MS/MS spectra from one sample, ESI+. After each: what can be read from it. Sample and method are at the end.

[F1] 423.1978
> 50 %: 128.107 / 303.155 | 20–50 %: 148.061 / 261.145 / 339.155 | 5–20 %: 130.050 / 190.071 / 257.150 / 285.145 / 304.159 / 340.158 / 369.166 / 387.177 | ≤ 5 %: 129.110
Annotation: [M+H]+ of C17H30N2O10; a weak lead is N-Fructosyl isoleucylglutamate, CCC(C)C(NCC1(O)OCC(O)C(O)C1O)C(=O)NC(CCC(=O)O)C(=O)O or something close to it. Observed at 73 s.
Assigned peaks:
128.107 C7H14NO+
130.050 C5H8NO3+
148.061 C5H10NO4+
190.071 C7H12NO5+
257.150 C12H21N2O4+
261.145 C11H21N2O5+
285.145 C13H21N2O5+
303.155 C13H23N2O6+
339.155 C16H23N2O6+ (loss of CH8O4)
369.166 C17H25N2O7+ (loss of 3 H2O)
387.177 C17H27N2O8+ (loss of 2 H2O)

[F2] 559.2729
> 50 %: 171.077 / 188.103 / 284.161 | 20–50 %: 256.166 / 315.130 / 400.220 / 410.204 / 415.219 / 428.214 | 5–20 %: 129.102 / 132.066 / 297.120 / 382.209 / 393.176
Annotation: By mass alone: 171.077 C7H11N2O3+, 132.066 C5H10NO3+, 129.102 C6H13N2O+. Formula candidates: C23H39N6O10+, score 0.13. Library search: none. Observed at 73 s.

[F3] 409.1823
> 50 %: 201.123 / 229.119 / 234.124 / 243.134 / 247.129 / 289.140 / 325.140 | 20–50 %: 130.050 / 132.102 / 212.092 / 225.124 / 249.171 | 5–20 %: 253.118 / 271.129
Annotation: Likely formula C16H28N2O10 ([M+H]+, ion C16H29N2O10+). Observed at 76 s.
Assigned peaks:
130.050 C5H8NO3+
132.102 C6H14NO2+
201.123 C9H17N2O3+
212.092 C10H14NO4+
225.124 C11H17N2O3+
229.119 C10H17N2O4+
243.134 C11H19N2O4+
247.129 C10H19N2O5+
271.129 C12H19N2O5+
289.140 C12H21N2O6+
325.140 C15H21N2O6+ (loss of CH8O4)

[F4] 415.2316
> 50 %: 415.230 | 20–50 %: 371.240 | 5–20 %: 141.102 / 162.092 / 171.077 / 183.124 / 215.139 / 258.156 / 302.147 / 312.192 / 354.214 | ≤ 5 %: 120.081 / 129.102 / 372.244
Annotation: By mass alone: 171.077 C7H11N2O3+, 141.102 C7H13N2O+, 129.102 C6H13N2O+. Formula candidates: C17H31N6O6+, score 0.15. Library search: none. Observed at 77 s.

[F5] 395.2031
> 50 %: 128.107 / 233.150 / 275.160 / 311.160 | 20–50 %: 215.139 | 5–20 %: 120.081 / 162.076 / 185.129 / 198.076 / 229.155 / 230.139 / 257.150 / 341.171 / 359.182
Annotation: Best ion formula, uncertain: C16H31N2O9+. This ion alone may not settle the call. Observed at 78 s.
Assigned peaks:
128.107 C7H14NO+
162.076 C6H12NO4+
185.129 C9H17N2O2+
198.076 C9H12NO4+
215.139 C10H19N2O3+
229.155 C11H21N2O3+
230.139 C11H20NO4+
233.150 C10H21N2O4+
257.150 C12H21N2O4+
275.160 C12H23N2O5+
311.160 C15H23N2O5+ (loss of CH8O4)
341.171 C16H25N2O6+ (loss of 3 H2O)
359.182 C16H27N2O7+ (loss of 2 H2O)

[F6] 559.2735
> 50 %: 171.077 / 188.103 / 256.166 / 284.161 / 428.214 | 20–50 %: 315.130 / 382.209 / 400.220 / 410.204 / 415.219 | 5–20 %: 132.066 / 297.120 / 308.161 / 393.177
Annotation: By mass alone: 171.077 C7H11N2O3+, 132.066 C5H10NO3+. Formula: undetermined. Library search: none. Observed at 79 s.

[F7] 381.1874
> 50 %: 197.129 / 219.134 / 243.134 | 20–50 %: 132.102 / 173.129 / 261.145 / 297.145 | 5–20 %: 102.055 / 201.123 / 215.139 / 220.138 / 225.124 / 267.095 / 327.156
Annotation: Likely formula C15H28N2O9 ([M+H]+, ion C15H29N2O9+). Likely class: Carboxylic acids and derivatives. Observed at 80 s.
Assigned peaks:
102.055 C4H8NO2+
132.102 C6H14NO2+
173.129 C8H17N2O2+
197.129 C10H17N2O2+
201.123 C9H17N2O3+
215.139 C10H19N2O3+
219.134 C9H19N2O4+
243.134 C11H19N2O4+
261.145 C11H21N2O5+
297.145 C14H21N2O5+ (loss of CH8O4)
327.156 C15H23N2O6+ (loss of 3 H2O)

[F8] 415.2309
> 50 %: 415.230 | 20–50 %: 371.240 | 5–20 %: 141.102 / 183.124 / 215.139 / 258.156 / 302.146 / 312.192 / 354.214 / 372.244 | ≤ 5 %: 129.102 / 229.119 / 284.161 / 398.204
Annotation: Losses from the precursor: CO2 to 371.240. Formula candidates: C17H31N6O6+, score 0.52. If right, neutral C17H30N6O6, [M+H]+. Assuming C17H31N6O6+: peaks explained: 398.204 C17H28N5O6+, 371.240 C16H31N6O4+, 354.214 C16H28N5O4+, 312.192 C15H26N3O4+, 302.146 C11H20N5O5+, 284.161 C13H22N3O4+, 258.156 C10H20N5O3+, 229.119 C10H17N2O4+, 215.139 C10H19N2O3+, 183.124 C8H15N4O+, 141.102 C7H13N2O+, 129.102 C6H13N2O+. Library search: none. Observed at 82 s.

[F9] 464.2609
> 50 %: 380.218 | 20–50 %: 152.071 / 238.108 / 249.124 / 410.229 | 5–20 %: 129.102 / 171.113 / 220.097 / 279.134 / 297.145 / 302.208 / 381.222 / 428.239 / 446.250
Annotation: Losses from the precursor: H2O to 446.250, 2 H2O to 428.239, 3 H2O to 410.229, C6H10O5 to 302.208. By mass alone: 171.113 C8H15N2O2+, 152.071 C8H10NO2+, 129.102 C6H13N2O+. Formula: undetermined. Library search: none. Observed at 84 s.

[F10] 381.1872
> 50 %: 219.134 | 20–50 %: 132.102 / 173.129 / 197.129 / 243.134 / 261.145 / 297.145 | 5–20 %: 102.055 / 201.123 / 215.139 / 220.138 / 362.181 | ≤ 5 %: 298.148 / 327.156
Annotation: Likely formula C15H28N2O9 ([M+H]+, ion C15H29N2O9+). Observed at 85 s.
Assigned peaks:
102.055 C4H8NO2+
132.102 C6H14NO2+
173.129 C8H17N2O2+
197.129 C10H17N2O2+
201.123 C9H17N2O3+
215.139 C10H19N2O3+
219.134 C9H19N2O4+
243.134 C11H19N2O4+
261.145 C11H21N2O5+
297.145 C14H21N2O5+ (loss of CH8O4)
327.156 C15H23N2O6+ (loss of 3 H2O)

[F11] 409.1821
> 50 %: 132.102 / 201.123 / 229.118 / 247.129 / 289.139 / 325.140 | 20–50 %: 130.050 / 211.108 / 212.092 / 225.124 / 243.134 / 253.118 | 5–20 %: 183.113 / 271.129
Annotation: Likely formula C16H28N2O10 ([M+H]+, ion C16H29N2O10+). Observed at 86 s.
Assigned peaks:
130.050 C5H8NO3+
132.102 C6H14NO2+
183.113 C9H15N2O2+
201.123 C9H17N2O3+
211.108 C10H15N2O3+
212.092 C10H14NO4+
225.124 C11H17N2O3+
229.118 C10H17N2O4+
243.134 C11H19N2O4+
247.129 C10H19N2O5+
271.129 C12H19N2O5+
289.139 C12H21N2O6+
325.140 C15H21N2O6+ (loss of CH8O4)

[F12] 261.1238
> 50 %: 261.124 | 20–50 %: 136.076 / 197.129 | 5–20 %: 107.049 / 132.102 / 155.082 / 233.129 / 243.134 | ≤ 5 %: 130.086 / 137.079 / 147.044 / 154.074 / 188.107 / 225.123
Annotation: [M+H]+ of C14H16N2O3; a weak lead is cyclo(tyrosyl-prolyl), O=C1NC(Cc2ccc(O)cc2)C(=O)N2CCCC12 or something close to it. Likely class: Carboxylic acids and derivatives. Observed at 88 s.
Assigned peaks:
107.049 C7H7O+
130.086 C6H12NO2+
136.076 C8H10NO+
147.044 C9H7O2+
155.082 C7H11N2O2+
188.107 C12H14NO+ (loss of C2H3NO2)
233.129 C13H17N2O2+ (loss of CO)
261.124 C14H17N2O3+ (precursor)
Chance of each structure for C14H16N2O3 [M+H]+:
cyclo(tyrosyl-prolyl), O=C1NC(Cc2ccc(O)cc2)C(=O)N2CCCC12 (50%)
other (50%)

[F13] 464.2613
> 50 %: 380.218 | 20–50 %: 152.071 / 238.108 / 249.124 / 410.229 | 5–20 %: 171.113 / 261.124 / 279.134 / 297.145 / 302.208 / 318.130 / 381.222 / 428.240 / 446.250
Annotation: Losses from the precursor: H2O to 446.250, 2 H2O to 428.240, 3 H2O to 410.229, C6H10O5 to 302.208. By mass alone: 171.113 C8H15N2O2+, 152.071 C8H10NO2+. Formula: undetermined. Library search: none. Observed at 89 s.

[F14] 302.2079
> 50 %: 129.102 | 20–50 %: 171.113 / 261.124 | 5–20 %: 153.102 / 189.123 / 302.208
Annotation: Likely formula C14H27N3O4 ([M+H]+, ion C14H28N3O4+). Likely class: Carboxylic acids and derivatives. Observed at 89 s.
Assigned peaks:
129.102 C6H13N2O+
153.102 C8H13N2O+
171.113 C8H15N2O2+
189.123 C8H17N2O3+
302.208 C14H28N3O4+ (precursor)
Chance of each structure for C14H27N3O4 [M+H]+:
CC(=O)NC(CCCCN)C(=O)NC(CC(C)C)C(=O)O (in silico) (8%)
CCC(C)C(NC(=O)C(CCCCN)NC(C)=O)C(=O)O (in silico) (3%)
other (89%)

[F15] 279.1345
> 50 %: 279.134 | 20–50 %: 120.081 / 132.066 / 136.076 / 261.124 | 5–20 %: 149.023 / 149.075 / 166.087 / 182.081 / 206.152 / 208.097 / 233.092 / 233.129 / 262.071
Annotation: Best ion formula, uncertain: C14H19N2O4+. A better scan would help confirm this. Observed at 94 s.
Assigned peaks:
132.066 C5H10NO3+
136.076 C8H10NO+
149.023 C8H5O3+
166.087 C9H12NO2+
182.081 C9H12NO3+ (loss of C5H7NO)
208.097 C11H14NO3+ (loss of C3H5NO)
233.092 C12H13N2O3+ (loss of C2H6O)
233.129 C13H17N2O2+ (loss of CH2O2)
261.124 C14H17N2O3+ (loss of H2O)
279.134 C14H19N2O4+ (precursor)

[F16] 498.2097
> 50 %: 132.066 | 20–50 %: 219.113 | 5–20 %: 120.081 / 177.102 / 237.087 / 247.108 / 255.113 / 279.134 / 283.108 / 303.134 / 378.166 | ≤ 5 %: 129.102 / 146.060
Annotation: Likely formula C22H31N3O10 ([M+H]+, ion C22H32N3O10+). A better scan would help confirm this. Observed at 98 s.
Assigned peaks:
129.102 C6H13N2O+
132.066 C5H10NO3+
146.060 C9H8NO+
177.102 C10H13N2O+
219.113 C12H15N2O2+
237.087 C11H13N2O4+
247.108 C13H15N2O3+
255.113 C15H15N2O2+
279.134 C14H19N2O4+
303.134 C16H19N2O4+
378.166 C18H24N3O6+

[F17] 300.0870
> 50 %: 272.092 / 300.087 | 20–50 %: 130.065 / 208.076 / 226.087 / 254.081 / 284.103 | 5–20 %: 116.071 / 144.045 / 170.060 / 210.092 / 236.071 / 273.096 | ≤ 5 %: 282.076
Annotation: Likely formula C16H13NO5 ([M+H]+, ion C16H14NO5+). Observed at 102 s.
Assigned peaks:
130.065 C9H8N+
144.045 C9H6NO+
170.060 C11H8NO+
208.076 C14H10NO+ (loss of C2H4O4)
210.092 C14H12NO+ (loss of C2H2O4)
226.087 C14H12NO2+ (loss of C2H2O3)
236.071 C15H10NO2+ (loss of CH2O2 + H2O)
254.081 C15H12NO3+ (loss of CH2O2)
272.092 C15H14NO4+ (loss of CO)
282.076 C16H12NO4+ (loss of H2O)
300.087 C16H14NO5+ (precursor)

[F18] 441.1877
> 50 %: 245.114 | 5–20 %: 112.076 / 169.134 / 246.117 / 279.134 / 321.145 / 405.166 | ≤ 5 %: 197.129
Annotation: Best ion formula, uncertain: C20H29N2O9+. Observed at 103 s.
Assigned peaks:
112.076 C6H10NO+
169.134 C9H17N2O+
197.129 C10H17N2O2+
245.114 C10H17N2O5+
279.134 C14H19N2O4+
321.145 C16H21N2O5+
405.166 C20H25N2O7+ (loss of 2 H2O)

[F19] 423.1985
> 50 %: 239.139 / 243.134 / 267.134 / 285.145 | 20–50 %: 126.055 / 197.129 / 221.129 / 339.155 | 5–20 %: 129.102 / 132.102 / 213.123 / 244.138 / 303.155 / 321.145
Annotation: Losses from the precursor: C6H12O6 to 243.134. By mass alone: 132.102 C6H14NO2+, 129.102 C6H13N2O+, 126.055 C6H8NO2+. Formula candidates: C18H27N6O6+, score 0.40. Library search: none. Observed at 107 s.

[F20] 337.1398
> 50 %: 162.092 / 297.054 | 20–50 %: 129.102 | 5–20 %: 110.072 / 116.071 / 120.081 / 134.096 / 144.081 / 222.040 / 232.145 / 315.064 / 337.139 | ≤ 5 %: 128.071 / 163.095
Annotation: Likely formula C16H20N2O6 ([M+H]+, ion C16H21N2O6+). Likely class: Carboxylic acids and derivatives. Observed at 111 s.
Assigned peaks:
116.071 C5H10NO2+
128.071 C6H10NO2+
129.102 C6H13N2O+
134.096 C9H12N+
144.081 C10H10N+
162.092 C10H12NO+
222.040 C10H8NO5+
337.139 C16H21N2O6+ (precursor)
Chance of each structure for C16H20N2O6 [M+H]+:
CC(=O)NC(Cc1ccccc1)C(=O)NC(CCC(=O)O)C(=O)O (30%)
CC(=O)c1ccc(CC(N)C(=O)NC(CCC(=O)O)C(=O)O)cc1 (in silico) (7%)
other (63%)

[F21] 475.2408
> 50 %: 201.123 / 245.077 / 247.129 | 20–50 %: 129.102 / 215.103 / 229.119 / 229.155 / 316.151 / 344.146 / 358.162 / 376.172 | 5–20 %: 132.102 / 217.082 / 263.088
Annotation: Likely formula C20H34N4O9 ([M+H]+, ion C20H35N4O9+). A better scan would help confirm this. Observed at 112 s.
Assigned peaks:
129.102 C6H13N2O+
132.102 C6H14NO2+
201.123 C9H17N2O3+
215.103 C9H15N2O4+
217.082 C8H13N2O5+
229.119 C10H17N2O4+
229.155 C11H21N2O3+
245.077 C9H13N2O6+
247.129 C10H19N2O5+
263.088 C9H15N2O7+
316.151 C13H22N3O6+
344.146 C14H22N3O7+
358.162 C15H24N3O7+
376.172 C15H26N3O8+ (loss of C5H9NO)

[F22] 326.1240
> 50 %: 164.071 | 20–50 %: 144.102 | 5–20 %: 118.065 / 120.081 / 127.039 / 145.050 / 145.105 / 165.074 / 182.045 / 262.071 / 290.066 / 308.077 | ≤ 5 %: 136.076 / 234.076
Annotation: Likely formula C15H19NO7 ([M+H]+, ion C15H20NO7+). Observed at 112 s.
Assigned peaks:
118.065 C8H8N+
127.039 C6H7O3+
136.076 C8H10NO+
144.102 C7H14NO2+
145.050 C6H9O4+
164.071 C9H10NO2+
182.045 C8H8NO4+
234.076 C12H12NO4+ (loss of C3H8O3)
262.071 C13H12NO5+ (loss of C2H8O2)

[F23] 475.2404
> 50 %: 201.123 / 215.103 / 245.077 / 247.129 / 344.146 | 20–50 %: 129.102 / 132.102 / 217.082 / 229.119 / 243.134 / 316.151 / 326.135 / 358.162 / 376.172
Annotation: Best ion formula, uncertain: C20H35N4O9+. Observed at 117 s.
Assigned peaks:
129.102 C6H13N2O+
132.102 C6H14NO2+
201.123 C9H17N2O3+
215.103 C9H15N2O4+
217.082 C8H13N2O5+
229.119 C10H17N2O4+
243.134 C11H19N2O4+
245.077 C9H13N2O6+
247.129 C10H19N2O5+
316.151 C13H22N3O6+
326.135 C14H20N3O6+
344.146 C14H22N3O7+
358.162 C15H24N3O7+
376.172 C15H26N3O8+ (loss of C5H9NO)

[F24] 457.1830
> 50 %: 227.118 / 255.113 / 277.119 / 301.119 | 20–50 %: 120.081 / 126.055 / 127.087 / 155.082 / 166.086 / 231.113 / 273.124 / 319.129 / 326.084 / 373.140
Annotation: Likely formula C20H28N2O10 ([M+H]+, ion C20H29N2O10+). Observed at 117 s.
Assigned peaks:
126.055 C6H8NO2+
127.087 C6H11N2O+
155.082 C7H11N2O2+
166.086 C9H12NO2+
227.118 C14H15N2O+
231.113 C13H15N2O2+
273.124 C15H17N2O3+
277.119 C14H17N2O4+
319.129 C16H19N2O5+
373.140 C19H21N2O6+ (loss of CH8O4)

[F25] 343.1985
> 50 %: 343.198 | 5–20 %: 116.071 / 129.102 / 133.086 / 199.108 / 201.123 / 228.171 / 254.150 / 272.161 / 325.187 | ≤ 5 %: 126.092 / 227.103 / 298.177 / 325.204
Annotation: Best ion formula, uncertain: C15H27N4O5+. A better scan would help confirm this. Observed at 121 s.
Assigned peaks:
116.071 C5H10NO2+
126.092 C7H12NO+
129.102 C6H13N2O+
133.086 C6H13O3+
199.108 C9H15N2O3+
201.123 C9H17N2O3+
227.103 C10H15N2O4+
228.171 C11H22N3O2+
254.150 C12H20N3O3+ (loss of C3H7NO2)
272.161 C12H22N3O4+ (loss of C3H5NO)
298.177 C14H24N3O4+ (loss of CH3NO)
325.187 C15H25N4O4+ (loss of H2O)
343.198 C15H27N4O5+ (precursor)

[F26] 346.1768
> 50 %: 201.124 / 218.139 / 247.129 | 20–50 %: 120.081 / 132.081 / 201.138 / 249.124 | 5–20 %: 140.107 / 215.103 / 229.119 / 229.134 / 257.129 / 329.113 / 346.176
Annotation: Best ion formula, uncertain: C18H24N3O4+. This ion alone may not settle the call. Observed at 122 s.
Assigned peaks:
132.081 C9H10N+
140.107 C8H14NO+
201.124 C9H17N2O3+
201.138 C13H17N2+
215.103 C9H15N2O4+
218.139 C10H20NO4+
229.119 C10H17N2O4+
229.134 C14H17N2O+
249.124 C13H17N2O3+ (loss of C5H7NO)
257.129 C15H17N2O2+ (loss of C3H7NO2)
346.176 C18H24N3O4+ (precursor)

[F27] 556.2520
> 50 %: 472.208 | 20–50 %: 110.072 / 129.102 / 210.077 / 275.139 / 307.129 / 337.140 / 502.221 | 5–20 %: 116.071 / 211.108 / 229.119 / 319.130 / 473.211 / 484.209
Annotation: Losses from the precursor: 3 H2O to 502.221. By mass alone: 129.102 C6H13N2O+, 116.071 C5H10NO2+, 110.072 C5H8N3+. Formula candidates: C26H34N7O7+, score 0.22. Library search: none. Observed at 123 s.

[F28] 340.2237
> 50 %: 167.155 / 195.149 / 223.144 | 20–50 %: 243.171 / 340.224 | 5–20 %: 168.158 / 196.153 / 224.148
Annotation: Best ion formula, uncertain: C17H30N3O4+. Observed at 132 s.
Assigned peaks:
167.155 C10H19N2+
195.149 C11H19N2O+
223.144 C12H19N2O2+
243.171 C12H23N2O3+ (loss of C5H7NO)
340.224 C17H30N3O4+ (precursor)

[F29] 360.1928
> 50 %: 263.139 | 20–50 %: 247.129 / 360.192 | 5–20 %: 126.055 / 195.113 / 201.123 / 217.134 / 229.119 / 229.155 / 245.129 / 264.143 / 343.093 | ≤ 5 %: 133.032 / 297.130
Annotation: [M+H]+ of C19H25N3O4; a weak lead is Pro-Pro-Phe, O=C(O)C(Cc1ccccc1)NC(=O)C1CCCN1C(=O)C1CCCN1 or something close to it. Likely class: Polypeptides. Observed at 139 s.
Assigned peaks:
126.055 C6H8NO2+
195.113 C10H15N2O2+
201.123 C9H17N2O3+
217.134 C13H17N2O+
229.119 C10H17N2O4+
229.155 C11H21N2O3+
245.129 C14H17N2O2+
263.139 C14H19N2O3+ (loss of C5H7NO)
360.192 C19H26N3O4+ (precursor)
Chance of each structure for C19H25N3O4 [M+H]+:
Pro-Pro-Phe, O=C(O)C(Cc1ccccc1)NC(=O)C1CCCN1C(=O)C1CCCN1 (52%)
Pro-Phe-Pro, O=C(NC(Cc1ccccc1)C(=O)N1CCCC1C(=O)O)C1CCCN1 (7%)
Phe-Pro-Pro, NC(Cc1ccccc1)C(=O)N1CCCC1C(=O)N1CCCC1C(=O)O (3%)
other (38%)

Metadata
Organism or sample type: Lysinibacillus sp. YR326
Mass spectrometer: Q Exactive
Preparation in this study: Culture supernatant dried, extracted with methanol:water 1:1; reverse phase C18 LC-MS/MS on Q Exactive, positive electrospray ionization.
Extract: methanol-water (1:1)
Strain: Lysinibacillus sp. YR326
Medium: R2A
Material: culture supernatant
Method: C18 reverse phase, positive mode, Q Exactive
Data set: Populus trees 153 microbial isolates
Tags: Populus tree, Plant-microbiome
